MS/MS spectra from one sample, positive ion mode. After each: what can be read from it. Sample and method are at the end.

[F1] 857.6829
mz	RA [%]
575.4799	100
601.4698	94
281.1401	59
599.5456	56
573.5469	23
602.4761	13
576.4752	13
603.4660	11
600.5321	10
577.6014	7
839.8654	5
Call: Ion formula C51H94NaO8+; adduct and structure open. This scan alone may not settle the call. Retention time: 1539 s.

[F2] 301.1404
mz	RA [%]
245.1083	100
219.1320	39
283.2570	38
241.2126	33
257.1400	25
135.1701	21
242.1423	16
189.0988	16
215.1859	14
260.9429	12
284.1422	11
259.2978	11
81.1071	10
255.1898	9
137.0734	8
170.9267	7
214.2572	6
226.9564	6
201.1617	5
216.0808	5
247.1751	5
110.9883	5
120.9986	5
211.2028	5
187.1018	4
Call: Tentative composition C16H22NaO4+. This scan alone may not settle the call. Retention time: 1540 s.

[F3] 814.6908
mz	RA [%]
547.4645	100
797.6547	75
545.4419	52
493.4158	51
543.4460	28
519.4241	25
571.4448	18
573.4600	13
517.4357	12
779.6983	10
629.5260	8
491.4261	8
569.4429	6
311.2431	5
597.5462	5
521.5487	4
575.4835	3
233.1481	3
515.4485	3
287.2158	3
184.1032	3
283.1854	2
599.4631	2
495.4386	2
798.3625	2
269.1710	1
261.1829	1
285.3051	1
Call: Tentative composition C51H92NO6+. Retention time: 1549 s.

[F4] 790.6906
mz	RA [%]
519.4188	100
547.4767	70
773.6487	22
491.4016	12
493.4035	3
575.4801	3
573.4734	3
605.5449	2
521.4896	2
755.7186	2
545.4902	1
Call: Tentative composition C49H92NO6+. Retention time: 1554 s.

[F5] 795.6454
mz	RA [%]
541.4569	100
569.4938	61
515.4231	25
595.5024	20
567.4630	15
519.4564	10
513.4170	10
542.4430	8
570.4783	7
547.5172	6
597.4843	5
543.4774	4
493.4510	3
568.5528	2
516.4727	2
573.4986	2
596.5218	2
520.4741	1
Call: Ion formula C49H88NaO6+; adduct and structure open. This scan alone may not settle the call. Retention time: 1558 s.

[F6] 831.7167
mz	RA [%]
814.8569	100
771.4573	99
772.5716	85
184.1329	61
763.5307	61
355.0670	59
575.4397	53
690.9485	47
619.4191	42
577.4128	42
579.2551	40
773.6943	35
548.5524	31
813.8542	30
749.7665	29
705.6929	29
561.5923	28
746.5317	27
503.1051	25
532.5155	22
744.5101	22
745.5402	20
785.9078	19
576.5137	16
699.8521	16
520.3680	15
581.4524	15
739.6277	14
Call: Tentative composition C51H95N2O6+. This ion alone may not settle the call. Retention time: 1559 s.

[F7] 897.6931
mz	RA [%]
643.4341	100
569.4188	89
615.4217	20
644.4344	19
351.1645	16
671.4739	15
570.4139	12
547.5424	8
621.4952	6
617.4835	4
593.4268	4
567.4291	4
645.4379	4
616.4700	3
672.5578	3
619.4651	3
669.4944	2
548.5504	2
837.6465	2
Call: C57H94NaO6+; most likely C57H94O6 as [M+Na]+. No structure assigned. This scan alone may not settle the call. Retention time: 1571 s.
Peaks: m/z 547.5424 C35H72NaO2+; m/z 643.4341 C40H60NaO5+

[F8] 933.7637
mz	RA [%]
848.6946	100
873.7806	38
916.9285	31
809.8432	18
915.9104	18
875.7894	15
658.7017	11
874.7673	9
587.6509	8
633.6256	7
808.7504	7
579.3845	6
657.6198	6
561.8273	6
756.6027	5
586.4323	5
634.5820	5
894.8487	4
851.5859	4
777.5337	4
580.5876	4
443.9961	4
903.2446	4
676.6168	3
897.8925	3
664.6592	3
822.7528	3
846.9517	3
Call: Tentative composition C59H101N2O6+. This ion alone may not settle the call. Retention time: 1572 s.
Peaks: m/z 587.6509 C42H83+; m/z 657.6198 C44H81O3+; m/z 848.6946 C58H90NO3+; m/z 874.7673 C58H100NO4+

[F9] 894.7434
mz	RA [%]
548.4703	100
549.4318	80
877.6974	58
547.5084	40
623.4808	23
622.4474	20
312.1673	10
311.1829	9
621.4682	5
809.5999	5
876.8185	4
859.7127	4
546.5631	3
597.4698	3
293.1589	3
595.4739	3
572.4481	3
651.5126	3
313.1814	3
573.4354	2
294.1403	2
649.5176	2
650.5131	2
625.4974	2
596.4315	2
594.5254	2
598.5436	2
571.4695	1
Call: Tentative composition C57H98NO6+. The selected precursor is its M+2 isotope peak. Retention time: 1575 s.

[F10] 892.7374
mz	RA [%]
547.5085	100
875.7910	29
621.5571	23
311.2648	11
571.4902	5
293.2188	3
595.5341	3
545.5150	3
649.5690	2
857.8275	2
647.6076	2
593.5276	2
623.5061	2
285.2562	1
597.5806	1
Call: C57H98NO6+; most likely C57H94O6 as [M+NH4]+. No structure assigned. This scan alone may not settle the call. Retention time: 1577 s.
Peaks: m/z 547.5085 C36H67O3+

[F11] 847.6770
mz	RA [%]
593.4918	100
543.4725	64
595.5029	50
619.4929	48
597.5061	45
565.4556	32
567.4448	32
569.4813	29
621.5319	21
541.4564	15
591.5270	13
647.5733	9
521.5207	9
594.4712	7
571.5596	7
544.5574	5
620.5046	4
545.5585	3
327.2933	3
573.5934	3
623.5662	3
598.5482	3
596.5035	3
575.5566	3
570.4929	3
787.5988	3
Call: Ion formula C53H92NaO6+; adduct and structure open. This ion alone may not settle the call. Retention time: 1585 s.

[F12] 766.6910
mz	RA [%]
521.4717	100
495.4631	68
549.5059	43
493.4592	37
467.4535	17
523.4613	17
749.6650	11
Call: Ion formula C47H92NO6+; adduct and structure open. This scan alone may not settle the call. Retention time: 1586 s.

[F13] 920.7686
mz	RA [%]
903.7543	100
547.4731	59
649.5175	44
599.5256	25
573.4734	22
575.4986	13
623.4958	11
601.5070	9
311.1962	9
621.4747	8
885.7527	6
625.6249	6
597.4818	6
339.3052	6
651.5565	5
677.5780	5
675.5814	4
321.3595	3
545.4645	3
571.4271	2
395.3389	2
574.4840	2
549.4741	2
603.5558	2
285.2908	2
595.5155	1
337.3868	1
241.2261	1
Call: Ion formula C59H102NO6+; adduct and structure open. Retention time: 1597 s.
Peaks: m/z 339.3052 C25H39+; m/z 547.4731 C35H63O4+; m/z 573.4734 C36H63NO4+•; m/z 599.5256 C36H71O6+; m/z 649.5175 C43H69O4+; m/z 651.5565 C40H75O6+

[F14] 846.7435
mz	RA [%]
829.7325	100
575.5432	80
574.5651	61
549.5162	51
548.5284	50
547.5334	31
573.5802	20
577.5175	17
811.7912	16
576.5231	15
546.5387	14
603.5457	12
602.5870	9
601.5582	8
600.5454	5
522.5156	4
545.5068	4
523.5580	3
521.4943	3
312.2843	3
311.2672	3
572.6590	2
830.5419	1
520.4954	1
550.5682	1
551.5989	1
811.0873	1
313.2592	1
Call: Tentative composition C53H98NO6+. The selected precursor is its M+2 isotope peak. Retention time: 1599 s.

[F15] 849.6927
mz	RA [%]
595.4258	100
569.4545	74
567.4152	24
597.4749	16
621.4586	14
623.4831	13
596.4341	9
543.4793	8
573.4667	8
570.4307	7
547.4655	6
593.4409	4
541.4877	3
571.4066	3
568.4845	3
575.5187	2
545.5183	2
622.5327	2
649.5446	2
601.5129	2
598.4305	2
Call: Ion formula C53H94NaO6+; adduct and structure open. This scan alone may not settle the call. Retention time: 1601 s.

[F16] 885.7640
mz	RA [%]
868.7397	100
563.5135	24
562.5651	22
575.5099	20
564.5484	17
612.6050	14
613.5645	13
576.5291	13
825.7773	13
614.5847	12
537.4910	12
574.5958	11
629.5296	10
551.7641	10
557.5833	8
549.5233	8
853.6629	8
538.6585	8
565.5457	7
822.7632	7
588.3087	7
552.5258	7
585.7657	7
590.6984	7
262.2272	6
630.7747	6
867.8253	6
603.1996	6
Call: Tentative composition C55H101N2O6+. This ion alone may not settle the call. Retention time: 1601 s.
Peaks: m/z 537.4910 C37H63NO+•; m/z 549.5233 C36H69O3+; m/z 563.5135 C35H67N2O3+; m/z 564.5484 C40H70N+; m/z 565.5457 C39H69N2+; m/z 868.7397 C55H98NO6+

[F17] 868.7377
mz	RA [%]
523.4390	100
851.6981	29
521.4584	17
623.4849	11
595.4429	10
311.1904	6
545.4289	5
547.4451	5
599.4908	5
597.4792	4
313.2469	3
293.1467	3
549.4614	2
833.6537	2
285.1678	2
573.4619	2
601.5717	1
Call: Tentative composition C55H98NO6+. This scan alone may not settle the call. Retention time: 1602 s.
Peaks: m/z 523.4390 C35H57NO2+•

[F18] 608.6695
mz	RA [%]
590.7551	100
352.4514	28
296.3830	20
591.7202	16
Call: Likely inorganic or metal-containing ion. This scan alone may not settle the call. Retention time: 1606 s.

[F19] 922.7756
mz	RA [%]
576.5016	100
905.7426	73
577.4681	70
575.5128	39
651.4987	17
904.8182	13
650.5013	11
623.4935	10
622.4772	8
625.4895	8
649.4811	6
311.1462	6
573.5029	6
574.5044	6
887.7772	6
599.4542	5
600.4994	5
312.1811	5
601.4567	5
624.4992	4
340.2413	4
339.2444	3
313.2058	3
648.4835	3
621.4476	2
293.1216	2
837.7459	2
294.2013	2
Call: Tentative composition C59H102NO6+. The selected precursor is its M+2 isotope peak. Retention time: 1609 s.

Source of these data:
Organism or sample type: Homo sapiens
MS platform: LTQ Orbitrap Velos
Time: 48 h post infection
Material: cultured cells (lipid extract)
Method: positive ion mode lipidomics, LC-MS/MS
Strain: Huh7 cell line
Treatment: Zika virus infection
Title: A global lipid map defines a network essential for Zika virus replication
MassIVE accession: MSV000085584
